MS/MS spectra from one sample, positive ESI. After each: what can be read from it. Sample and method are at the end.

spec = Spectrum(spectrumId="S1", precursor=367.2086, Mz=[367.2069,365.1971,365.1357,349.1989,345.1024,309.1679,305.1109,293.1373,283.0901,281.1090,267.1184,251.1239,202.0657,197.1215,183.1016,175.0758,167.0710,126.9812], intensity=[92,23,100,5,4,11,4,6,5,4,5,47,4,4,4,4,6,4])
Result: Tentative composition C18H32NaO6+. A better scan would help confirm this. tR 3.2 min.

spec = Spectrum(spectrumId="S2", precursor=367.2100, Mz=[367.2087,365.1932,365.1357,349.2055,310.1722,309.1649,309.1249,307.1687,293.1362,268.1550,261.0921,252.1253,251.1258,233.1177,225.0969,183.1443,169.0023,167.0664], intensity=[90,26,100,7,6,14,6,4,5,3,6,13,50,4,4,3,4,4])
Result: Tentative composition C18H32NaO6+. A better scan would help confirm this. tR 3.2 min.

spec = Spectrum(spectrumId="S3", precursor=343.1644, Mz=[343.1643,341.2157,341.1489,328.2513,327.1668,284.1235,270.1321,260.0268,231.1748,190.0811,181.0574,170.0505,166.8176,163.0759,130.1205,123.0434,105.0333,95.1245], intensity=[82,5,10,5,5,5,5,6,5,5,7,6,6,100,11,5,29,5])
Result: C17H24N2NaO4+; most likely C17H24N2O4 as [M+Na]+. No structure assigned. This ion alone may not settle the call. tR 3.3 min.
Peak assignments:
- 105.0333 C7H5O+
- 123.0434 C7H7O2+
- 163.0759 C10H11O2+
- 181.0574 C6H10N2NaO3+
- 231.1748 C16H23O+
- 343.1643 C17H24N2NaO4+ (precursor)

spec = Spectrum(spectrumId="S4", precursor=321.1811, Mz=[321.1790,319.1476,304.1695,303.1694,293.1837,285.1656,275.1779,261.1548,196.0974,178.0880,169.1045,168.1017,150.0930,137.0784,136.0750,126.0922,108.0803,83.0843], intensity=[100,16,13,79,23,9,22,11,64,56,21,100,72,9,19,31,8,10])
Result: Composition C17H25N2O4+; not identified further. A better scan would help confirm this. tR 3.3 min.

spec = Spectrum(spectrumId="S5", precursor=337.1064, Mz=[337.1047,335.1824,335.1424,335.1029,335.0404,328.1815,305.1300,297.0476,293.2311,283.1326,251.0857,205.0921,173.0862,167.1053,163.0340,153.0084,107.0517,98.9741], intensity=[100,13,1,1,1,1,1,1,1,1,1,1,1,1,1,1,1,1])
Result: Tentative composition C18H18NaO5+. A better scan would help confirm this. tR 3.3 min.

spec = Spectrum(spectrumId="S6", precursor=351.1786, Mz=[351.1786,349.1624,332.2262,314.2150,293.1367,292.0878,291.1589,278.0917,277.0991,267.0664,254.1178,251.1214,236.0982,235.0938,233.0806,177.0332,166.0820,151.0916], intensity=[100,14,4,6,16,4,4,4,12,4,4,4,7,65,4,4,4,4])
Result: Tentative composition C17H28NaO6+. A better scan would help confirm this. tR 3.3 min.
Peak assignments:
- 235.0938 C11H16NaO4+
- 291.1589 C17H23O4+
- 351.1786 C17H28NaO6+ (precursor)

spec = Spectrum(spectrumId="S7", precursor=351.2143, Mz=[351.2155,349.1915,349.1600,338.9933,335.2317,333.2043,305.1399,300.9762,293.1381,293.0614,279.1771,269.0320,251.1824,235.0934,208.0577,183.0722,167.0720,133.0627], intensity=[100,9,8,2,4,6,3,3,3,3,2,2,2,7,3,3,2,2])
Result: Tentative composition C20H31O5+. A better scan would help confirm this. tR 3.2 min.

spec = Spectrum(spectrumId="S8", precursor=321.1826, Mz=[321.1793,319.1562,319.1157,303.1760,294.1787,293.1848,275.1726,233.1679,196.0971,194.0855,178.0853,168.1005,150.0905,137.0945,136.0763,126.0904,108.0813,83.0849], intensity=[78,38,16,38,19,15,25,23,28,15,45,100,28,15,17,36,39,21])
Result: Tentative composition C17H25N2O4+. A better scan would help confirm this. tR 3.3 min.

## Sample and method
Organism or sample type: Homo sapiens
MS platform: maXis
Study design: Stool samples from people who do or do not consume fermented foods were analysed by untargeted LC-MS/MS to find metabolites linked to fermented food consumption. Samples come from a 4-week longitudinal cohort.
Material: feces
Title: Danone fermentation study
Tags: fecal, fermentation, fermented foods
